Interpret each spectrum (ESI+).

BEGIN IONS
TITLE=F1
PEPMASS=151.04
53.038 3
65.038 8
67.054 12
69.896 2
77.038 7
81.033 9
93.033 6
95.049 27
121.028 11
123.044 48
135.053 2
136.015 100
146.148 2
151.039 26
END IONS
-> No formula scored well. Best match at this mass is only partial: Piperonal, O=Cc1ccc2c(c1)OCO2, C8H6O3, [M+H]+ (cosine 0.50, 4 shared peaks).

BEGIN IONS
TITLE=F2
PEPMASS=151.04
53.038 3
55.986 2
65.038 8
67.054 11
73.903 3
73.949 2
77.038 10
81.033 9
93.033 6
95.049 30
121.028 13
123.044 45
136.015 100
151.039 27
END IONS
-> No formula scored well. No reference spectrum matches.

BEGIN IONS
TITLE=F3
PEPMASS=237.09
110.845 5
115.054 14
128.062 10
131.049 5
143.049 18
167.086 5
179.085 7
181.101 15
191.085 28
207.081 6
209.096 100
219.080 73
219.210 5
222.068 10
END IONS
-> No formula scored well. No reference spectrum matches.

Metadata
Instrument: LTQ Orbitrap
Run details: material: polyphenol standard compound; run type: standard; extract: 75% methanol with 0.1% formic acid
Dataset: MSn study of polyphenol standards
Accession: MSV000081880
